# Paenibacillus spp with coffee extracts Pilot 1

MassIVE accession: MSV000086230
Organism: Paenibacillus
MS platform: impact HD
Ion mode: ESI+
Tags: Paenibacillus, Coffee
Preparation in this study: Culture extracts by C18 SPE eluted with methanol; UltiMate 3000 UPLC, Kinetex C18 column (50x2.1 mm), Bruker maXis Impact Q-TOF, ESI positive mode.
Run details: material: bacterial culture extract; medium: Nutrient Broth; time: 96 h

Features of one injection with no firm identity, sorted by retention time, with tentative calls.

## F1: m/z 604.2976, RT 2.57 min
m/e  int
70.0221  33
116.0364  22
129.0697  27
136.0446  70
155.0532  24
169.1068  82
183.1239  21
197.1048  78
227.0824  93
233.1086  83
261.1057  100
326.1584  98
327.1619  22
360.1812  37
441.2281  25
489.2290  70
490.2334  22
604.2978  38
Unknown.

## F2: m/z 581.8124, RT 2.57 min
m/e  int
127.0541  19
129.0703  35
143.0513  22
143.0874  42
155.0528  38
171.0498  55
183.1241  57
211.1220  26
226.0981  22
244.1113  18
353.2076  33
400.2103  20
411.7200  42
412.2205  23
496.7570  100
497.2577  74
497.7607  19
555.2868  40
By mass alone: 127.0541 C10H7+.

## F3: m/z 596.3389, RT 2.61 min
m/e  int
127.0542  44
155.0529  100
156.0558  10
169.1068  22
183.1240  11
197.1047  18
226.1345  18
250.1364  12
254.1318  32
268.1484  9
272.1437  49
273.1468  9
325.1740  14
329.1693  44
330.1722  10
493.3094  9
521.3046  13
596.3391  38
Mass differences fit C2H5NO2 to 521.3046. By mass alone: 127.0542 C10H7+.

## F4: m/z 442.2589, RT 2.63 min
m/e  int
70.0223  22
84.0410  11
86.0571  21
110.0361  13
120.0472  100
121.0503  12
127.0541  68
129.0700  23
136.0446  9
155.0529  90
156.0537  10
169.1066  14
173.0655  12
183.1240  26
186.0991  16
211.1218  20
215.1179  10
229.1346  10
By mass alone: 127.0541 C10H7+.

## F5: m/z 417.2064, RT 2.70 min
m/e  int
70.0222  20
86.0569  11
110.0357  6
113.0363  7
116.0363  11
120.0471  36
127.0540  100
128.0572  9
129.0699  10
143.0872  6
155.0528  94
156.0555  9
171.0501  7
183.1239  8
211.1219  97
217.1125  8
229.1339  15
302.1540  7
By mass alone: 127.0540 C10H7+. Formula candidates: C19H33N2O6S+ 0.15.

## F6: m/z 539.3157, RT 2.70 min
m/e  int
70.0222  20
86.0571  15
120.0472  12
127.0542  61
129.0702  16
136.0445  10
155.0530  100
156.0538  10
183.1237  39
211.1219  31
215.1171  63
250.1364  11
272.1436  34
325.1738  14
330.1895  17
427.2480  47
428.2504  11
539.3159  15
By mass alone: 127.0542 C10H7+.

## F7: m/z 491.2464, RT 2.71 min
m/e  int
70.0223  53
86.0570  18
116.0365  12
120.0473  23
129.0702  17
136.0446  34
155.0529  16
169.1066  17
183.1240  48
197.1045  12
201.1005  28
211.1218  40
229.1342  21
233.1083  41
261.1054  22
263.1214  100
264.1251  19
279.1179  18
Not annotated.

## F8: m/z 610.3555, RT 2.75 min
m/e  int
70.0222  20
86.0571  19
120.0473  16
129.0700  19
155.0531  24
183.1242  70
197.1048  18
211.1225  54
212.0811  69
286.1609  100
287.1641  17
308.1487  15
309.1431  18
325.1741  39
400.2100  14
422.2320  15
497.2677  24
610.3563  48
Unknown.

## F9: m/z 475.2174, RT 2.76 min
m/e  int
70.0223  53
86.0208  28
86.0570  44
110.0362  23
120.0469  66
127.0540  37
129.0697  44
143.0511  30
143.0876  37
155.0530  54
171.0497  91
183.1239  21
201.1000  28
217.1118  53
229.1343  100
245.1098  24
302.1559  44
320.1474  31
By mass alone: 127.0540 C10H7+.

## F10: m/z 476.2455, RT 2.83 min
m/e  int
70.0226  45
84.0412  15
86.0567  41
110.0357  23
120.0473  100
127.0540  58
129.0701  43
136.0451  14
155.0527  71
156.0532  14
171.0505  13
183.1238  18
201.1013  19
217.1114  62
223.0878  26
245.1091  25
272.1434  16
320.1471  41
By mass alone: 127.0540 C10H7+.

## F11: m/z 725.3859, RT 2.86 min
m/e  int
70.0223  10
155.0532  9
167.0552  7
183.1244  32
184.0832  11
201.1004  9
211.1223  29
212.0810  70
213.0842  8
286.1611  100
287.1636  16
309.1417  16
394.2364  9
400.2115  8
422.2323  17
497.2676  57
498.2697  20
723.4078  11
Unassigned.

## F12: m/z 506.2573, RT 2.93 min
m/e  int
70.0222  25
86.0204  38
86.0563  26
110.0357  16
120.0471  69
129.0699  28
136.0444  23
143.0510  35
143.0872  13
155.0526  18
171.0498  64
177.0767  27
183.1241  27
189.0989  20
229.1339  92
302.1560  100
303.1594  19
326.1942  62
Mass differences fit C6H12O6 to 326.1942.

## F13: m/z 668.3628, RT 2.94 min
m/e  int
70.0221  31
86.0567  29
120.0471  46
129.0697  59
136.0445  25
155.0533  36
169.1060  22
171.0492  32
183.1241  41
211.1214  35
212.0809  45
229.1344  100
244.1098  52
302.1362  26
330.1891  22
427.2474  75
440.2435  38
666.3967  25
No annotation.

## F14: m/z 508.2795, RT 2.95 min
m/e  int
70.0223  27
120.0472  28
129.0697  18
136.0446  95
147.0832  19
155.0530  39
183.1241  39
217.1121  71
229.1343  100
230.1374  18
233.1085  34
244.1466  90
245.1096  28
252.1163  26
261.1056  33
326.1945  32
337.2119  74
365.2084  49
Unassigned.

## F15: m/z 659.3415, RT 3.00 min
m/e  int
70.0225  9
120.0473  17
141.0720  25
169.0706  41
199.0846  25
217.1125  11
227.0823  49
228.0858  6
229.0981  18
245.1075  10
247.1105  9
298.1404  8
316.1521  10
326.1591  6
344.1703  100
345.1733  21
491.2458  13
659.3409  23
Ion formula probably C32H47N6O9+. This spectrum alone may not be enough to confirm it.
Peaks: 659.3409 precursor; 491.2458 C19H35N6O9+ (loss of C13H12); 326.1591 C16H24NO6+; 298.1404 C13H20N3O5+; 245.1075 C17H13N2+; 229.0981 C13H13N2O2+; 227.0823 C13H11N2O2+; 169.0706 C5H13O6+
Ranked candidates for C32H46N6O9 [M+H]+: CC(N)C(=O)N1CCCC1C(=O)NC(Cc1ccccc1)C(=O)N1CCCC1C(=O)NC(CCC(=O)O)C(=O)NC(C(=O)O)C(C)C (in silico) (15%); other (85%)

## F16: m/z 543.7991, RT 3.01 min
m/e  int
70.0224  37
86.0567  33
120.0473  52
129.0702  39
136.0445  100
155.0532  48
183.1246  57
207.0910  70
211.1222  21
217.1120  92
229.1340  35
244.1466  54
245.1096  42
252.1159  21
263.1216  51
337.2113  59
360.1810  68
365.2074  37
Not annotated.

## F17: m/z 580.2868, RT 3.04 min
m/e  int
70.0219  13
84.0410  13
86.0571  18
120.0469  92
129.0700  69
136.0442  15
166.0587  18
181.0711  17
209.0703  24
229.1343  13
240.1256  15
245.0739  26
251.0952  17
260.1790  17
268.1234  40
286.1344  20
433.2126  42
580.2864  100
No confident match or formula.

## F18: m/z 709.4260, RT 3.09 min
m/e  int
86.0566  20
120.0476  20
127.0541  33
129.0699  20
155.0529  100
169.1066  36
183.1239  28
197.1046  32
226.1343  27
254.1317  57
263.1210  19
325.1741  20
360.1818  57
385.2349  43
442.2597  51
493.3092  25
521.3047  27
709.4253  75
By mass alone: 127.0541 C10H7+.

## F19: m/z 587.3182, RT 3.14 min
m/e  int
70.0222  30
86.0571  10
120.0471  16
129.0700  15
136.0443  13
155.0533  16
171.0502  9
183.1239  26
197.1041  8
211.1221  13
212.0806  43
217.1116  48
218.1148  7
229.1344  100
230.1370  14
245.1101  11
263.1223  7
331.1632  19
Not annotated.

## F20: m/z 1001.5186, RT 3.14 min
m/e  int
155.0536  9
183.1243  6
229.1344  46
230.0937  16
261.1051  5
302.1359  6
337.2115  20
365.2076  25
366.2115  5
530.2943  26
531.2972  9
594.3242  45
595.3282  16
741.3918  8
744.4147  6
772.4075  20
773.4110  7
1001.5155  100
No annotation.

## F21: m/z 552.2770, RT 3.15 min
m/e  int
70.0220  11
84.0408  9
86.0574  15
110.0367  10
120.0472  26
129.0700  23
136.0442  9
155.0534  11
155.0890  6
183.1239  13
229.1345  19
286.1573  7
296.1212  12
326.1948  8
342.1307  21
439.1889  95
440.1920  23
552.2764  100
Unknown.

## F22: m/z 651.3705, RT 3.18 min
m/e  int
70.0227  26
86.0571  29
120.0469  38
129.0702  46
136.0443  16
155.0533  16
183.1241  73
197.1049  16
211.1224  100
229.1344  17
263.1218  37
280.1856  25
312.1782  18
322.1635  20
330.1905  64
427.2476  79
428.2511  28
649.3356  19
Unassigned.

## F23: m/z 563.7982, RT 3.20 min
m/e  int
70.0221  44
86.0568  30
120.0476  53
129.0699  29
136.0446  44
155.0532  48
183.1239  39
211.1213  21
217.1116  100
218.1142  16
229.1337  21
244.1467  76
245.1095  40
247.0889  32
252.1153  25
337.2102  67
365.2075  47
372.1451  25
No confident match or formula.

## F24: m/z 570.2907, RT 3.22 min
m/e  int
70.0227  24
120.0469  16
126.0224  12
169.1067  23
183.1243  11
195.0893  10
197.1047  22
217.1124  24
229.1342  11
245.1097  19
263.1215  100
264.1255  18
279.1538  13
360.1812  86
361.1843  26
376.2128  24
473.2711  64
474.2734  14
Not annotated.

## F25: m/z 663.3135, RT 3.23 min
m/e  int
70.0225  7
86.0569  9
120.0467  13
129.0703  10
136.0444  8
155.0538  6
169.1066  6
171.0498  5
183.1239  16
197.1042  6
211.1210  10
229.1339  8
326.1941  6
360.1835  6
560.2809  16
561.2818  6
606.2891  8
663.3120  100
No confident match or formula.
